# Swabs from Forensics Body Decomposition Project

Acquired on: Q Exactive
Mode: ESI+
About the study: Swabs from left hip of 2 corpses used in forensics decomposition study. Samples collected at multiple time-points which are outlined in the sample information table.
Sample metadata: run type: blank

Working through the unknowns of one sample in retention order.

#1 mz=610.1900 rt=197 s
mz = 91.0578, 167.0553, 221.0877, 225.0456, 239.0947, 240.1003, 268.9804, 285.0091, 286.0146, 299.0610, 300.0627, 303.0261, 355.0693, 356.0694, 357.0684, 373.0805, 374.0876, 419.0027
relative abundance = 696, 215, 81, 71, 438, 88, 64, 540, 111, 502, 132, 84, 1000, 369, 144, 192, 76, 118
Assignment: Likely siloxane background ion. Estimated probability 0.95.

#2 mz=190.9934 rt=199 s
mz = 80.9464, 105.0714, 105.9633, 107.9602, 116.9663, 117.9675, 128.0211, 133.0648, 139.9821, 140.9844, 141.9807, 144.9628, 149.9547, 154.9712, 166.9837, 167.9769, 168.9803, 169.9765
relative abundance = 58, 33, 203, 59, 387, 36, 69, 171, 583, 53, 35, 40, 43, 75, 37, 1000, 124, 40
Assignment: Likely inorganic or metal-containing ion. Estimated probability 0.80.

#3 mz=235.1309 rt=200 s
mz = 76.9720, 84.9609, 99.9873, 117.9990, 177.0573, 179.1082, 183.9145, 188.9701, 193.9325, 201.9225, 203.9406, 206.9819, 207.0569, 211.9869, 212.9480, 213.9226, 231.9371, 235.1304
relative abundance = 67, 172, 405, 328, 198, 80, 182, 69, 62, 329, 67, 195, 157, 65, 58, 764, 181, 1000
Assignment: Best ion formula, uncertain: C12H20NaO3+. This ion alone may not settle the call. Much of the strong signal is not assigned to this ion.

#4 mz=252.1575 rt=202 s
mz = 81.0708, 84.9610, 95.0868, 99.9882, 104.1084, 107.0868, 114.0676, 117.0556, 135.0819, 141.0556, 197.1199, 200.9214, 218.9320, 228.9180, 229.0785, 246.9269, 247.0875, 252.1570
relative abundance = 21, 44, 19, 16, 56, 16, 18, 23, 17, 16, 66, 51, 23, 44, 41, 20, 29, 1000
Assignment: Fragments with one fitting formula: 117.0556 C5H9O3+, 95.0868 C7H11+, 81.0708 C6H9+. No formula scored well. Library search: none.

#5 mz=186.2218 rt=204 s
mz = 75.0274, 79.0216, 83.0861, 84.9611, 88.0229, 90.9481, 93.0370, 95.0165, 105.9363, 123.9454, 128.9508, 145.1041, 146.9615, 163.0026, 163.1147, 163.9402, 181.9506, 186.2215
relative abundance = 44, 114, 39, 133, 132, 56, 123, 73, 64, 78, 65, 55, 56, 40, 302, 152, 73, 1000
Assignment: Best ion formula, uncertain: C12H28N+. The call may need more than this one scan.

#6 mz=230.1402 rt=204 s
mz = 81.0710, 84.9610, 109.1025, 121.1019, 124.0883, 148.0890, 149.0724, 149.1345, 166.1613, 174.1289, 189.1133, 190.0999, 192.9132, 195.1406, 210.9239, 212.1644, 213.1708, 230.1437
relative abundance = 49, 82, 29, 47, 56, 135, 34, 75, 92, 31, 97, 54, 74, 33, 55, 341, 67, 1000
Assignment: Fragments with one fitting formula: 121.1019 C9H13+, 81.0710 C6H9+. No formula scored well. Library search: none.

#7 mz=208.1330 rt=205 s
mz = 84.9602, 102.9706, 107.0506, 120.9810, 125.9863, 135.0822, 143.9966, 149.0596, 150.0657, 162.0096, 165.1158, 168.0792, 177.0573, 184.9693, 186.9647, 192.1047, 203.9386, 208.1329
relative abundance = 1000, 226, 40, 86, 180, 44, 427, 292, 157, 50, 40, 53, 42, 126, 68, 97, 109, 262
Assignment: Best ion formula, uncertain: C12H18NO2+. Much of the strong signal is not assigned to this ion.

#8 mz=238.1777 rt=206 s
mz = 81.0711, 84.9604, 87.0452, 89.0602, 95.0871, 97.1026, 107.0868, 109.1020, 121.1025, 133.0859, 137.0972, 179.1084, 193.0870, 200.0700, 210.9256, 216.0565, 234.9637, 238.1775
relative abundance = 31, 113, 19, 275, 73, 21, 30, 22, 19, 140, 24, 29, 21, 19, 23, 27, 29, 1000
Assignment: Fragments with one fitting formula: 89.0602 C4H9O2+, 87.0452 C4H7O2+. Often a marker: 89.0602 (polyethylene glycol unit); isomers are possible. No formula scored well. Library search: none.

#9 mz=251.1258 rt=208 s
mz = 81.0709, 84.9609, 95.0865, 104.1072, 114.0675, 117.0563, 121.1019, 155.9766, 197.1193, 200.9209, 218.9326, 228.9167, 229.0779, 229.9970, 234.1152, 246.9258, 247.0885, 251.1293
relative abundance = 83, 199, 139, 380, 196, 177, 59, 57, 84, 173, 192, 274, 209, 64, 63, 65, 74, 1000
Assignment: Fragments with one fitting formula: 121.1019 C9H13+, 104.1072 C5H14NO+, 95.0865 C7H11+, 81.0709 C6H9+. Often a marker: 104.1072 (choline); isomers are possible. No formula scored well. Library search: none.

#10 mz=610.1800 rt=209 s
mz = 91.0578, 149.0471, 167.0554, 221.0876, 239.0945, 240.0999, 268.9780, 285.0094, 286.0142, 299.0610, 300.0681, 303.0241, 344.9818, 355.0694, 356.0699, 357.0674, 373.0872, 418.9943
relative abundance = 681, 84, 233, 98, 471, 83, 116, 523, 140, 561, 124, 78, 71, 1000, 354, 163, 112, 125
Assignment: Likely siloxane background ion. Estimated probability 0.95.

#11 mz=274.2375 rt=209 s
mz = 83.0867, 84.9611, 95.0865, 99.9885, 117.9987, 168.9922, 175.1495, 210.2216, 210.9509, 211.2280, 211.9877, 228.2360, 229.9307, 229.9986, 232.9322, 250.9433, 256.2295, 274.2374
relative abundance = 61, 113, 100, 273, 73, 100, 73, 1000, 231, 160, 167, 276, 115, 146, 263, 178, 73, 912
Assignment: C15H32NO3+; most likely C15H31NO3 as [M+H]+. No structure assigned.

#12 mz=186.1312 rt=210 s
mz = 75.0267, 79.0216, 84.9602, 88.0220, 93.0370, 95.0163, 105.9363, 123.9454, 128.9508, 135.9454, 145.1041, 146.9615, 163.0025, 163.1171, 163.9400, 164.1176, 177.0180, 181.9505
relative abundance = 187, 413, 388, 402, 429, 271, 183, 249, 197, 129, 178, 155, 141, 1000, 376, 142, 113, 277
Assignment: Best ion formula, uncertain: C10H20NS+. Much of the strong signal is not assigned to this ion.

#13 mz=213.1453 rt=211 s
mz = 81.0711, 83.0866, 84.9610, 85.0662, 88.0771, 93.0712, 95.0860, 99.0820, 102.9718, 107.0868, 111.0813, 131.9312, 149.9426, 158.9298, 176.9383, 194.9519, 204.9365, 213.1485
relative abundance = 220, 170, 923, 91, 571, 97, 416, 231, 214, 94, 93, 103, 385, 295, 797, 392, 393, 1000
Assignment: No formula scored well. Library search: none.

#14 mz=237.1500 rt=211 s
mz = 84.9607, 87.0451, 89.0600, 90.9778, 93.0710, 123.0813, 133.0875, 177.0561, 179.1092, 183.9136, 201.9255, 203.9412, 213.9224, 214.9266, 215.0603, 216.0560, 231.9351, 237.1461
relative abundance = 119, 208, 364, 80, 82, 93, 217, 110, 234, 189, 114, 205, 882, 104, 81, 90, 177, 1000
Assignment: Fragments with one fitting formula: 123.0813 C8H11O+, 93.0710 C7H9+, 89.0600 C4H9O2+, 87.0451 C4H7O2+. Often a marker: 89.0600 (polyethylene glycol unit); isomers are possible. No formula scored well. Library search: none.

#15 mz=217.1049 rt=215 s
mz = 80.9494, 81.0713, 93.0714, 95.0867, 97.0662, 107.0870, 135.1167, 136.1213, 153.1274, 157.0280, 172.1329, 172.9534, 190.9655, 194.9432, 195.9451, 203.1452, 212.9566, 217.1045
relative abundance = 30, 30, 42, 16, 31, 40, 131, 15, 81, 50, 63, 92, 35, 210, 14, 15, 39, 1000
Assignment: No formula scored well. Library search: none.
